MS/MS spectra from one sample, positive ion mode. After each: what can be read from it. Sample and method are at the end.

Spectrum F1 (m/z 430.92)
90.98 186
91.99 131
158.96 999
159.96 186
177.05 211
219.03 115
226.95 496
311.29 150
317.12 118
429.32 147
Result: Likely inorganic or metal-containing ion. Eluted at 561 s.

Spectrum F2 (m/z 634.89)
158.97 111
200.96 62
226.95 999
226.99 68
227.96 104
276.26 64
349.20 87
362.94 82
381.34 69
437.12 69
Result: Likely inorganic or metal-containing ion. Eluted at 567 s.

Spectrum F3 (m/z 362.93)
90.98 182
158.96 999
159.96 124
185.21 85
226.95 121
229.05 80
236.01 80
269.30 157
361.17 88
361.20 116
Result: Likely inorganic or metal-containing ion. Eluted at 595 s.

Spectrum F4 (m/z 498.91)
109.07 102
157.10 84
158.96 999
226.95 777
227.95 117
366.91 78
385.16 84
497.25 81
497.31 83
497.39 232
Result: Likely inorganic or metal-containing ion. A better scan would help confirm this. Eluted at 595 s.

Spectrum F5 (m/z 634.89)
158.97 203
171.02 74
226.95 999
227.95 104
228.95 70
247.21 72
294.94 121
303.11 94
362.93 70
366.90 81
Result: Likely inorganic or metal-containing ion. Eluted at 597 s.

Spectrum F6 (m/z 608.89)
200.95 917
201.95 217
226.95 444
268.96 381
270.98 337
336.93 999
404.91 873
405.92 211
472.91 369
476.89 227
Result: Likely inorganic or metal-containing ion. Eluted at 597 s.

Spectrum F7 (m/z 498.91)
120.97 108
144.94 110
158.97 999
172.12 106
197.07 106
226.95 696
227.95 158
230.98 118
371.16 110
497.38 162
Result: Likely inorganic or metal-containing ion. A better scan would help confirm this. Eluted at 598 s.

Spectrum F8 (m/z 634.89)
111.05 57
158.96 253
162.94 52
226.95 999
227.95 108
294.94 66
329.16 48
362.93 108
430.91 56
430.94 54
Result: Likely inorganic or metal-containing ion. Eluted at 598 s.

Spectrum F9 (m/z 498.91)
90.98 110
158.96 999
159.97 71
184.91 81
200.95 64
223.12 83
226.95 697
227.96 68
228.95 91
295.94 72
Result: Likely inorganic or metal-containing ion. Eluted at 599 s.

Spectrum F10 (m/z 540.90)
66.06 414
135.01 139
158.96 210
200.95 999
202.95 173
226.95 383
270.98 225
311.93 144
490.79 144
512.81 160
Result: Likely inorganic or metal-containing ion. Eluted at 600 s.

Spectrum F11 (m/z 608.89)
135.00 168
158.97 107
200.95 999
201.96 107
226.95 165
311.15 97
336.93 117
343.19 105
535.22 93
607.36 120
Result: Likely inorganic or metal-containing ion. Eluted at 600 s.

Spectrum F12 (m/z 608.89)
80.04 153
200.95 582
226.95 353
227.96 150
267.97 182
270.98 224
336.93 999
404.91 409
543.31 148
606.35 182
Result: Likely inorganic or metal-containing ion. Eluted at 601 s.

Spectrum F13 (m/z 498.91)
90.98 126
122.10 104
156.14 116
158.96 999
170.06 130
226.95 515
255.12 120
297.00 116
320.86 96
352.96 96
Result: Likely inorganic or metal-containing ion. A better scan would help confirm this. Eluted at 602 s.

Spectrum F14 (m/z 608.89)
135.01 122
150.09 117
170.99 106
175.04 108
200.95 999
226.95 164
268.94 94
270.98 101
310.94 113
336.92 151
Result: Likely inorganic or metal-containing ion. Eluted at 602 s.

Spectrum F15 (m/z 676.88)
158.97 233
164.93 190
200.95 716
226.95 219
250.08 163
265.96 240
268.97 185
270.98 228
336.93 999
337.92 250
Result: Likely inorganic or metal-containing ion. Eluted at 604 s.

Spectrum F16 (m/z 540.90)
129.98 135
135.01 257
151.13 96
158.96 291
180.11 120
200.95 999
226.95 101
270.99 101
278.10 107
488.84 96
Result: Likely inorganic or metal-containing ion. Eluted at 604 s.

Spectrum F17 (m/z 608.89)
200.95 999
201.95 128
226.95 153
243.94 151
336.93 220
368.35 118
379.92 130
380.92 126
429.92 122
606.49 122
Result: Likely inorganic or metal-containing ion. Eluted at 604 s.

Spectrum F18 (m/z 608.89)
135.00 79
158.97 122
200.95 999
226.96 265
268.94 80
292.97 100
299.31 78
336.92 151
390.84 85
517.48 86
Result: Likely inorganic or metal-containing ion. Eluted at 605 s.

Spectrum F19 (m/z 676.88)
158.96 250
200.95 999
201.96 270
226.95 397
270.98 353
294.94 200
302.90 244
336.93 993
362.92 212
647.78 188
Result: Likely inorganic or metal-containing ion. Eluted at 606 s.

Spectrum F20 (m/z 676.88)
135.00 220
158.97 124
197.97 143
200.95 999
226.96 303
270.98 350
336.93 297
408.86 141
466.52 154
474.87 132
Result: Likely inorganic or metal-containing ion. Eluted at 611 s.

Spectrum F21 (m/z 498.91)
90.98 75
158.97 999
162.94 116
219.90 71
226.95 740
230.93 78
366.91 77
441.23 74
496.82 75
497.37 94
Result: Likely inorganic or metal-containing ion. Eluted at 612 s.

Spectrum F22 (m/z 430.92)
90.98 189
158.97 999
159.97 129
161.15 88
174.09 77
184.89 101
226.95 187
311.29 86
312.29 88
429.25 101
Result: Likely inorganic or metal-containing ion. Eluted at 625 s.

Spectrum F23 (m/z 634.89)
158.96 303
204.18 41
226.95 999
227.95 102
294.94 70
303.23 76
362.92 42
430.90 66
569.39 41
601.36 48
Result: Likely inorganic or metal-containing ion. Eluted at 630 s.

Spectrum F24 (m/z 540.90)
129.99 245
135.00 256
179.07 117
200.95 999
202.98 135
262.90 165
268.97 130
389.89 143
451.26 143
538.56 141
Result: Likely inorganic or metal-containing ion. Eluted at 638 s.

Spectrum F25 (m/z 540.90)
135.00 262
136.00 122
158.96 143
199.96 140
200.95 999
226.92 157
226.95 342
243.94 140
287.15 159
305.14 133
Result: Likely inorganic or metal-containing ion. Eluted at 641 s.

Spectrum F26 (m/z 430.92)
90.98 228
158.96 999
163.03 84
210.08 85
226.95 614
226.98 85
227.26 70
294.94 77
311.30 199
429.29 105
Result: Likely inorganic or metal-containing ion. Eluted at 658 s.

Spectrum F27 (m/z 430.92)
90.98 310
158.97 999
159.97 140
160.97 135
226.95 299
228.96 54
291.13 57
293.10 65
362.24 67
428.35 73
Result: Likely inorganic or metal-containing ion. Eluted at 660 s.

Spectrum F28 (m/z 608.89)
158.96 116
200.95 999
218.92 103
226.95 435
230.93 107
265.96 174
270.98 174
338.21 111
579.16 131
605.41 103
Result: Likely inorganic or metal-containing ion. Eluted at 668 s.

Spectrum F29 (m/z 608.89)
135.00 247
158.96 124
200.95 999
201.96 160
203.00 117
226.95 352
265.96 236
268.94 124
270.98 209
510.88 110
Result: Likely inorganic or metal-containing ion. Eluted at 669 s.

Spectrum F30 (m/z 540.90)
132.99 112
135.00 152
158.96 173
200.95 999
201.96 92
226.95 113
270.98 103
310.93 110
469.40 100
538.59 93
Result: Likely inorganic or metal-containing ion. Eluted at 673 s.

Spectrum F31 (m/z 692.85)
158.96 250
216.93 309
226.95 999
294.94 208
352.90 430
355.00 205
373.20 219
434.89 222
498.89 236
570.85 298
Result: Likely inorganic or metal-containing ion. Eluted at 677 s.

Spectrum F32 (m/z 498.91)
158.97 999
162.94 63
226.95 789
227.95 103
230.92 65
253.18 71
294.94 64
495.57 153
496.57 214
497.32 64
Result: Likely inorganic or metal-containing ion. Eluted at 686 s.

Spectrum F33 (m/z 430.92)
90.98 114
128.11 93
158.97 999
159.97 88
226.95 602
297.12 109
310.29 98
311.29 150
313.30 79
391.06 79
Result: Likely inorganic or metal-containing ion. Eluted at 692 s.

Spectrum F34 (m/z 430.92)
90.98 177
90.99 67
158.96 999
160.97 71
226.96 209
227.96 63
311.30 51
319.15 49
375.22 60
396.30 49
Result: Likely inorganic or metal-containing ion. Eluted at 693 s.

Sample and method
Organism: Porites compressa
Mass spectrometer: maXis
This injection: material: coral; health: bleached; method: maXis
Dataset: Coral Workshop Data Hawaii Institute of Marine Biology
MassIVE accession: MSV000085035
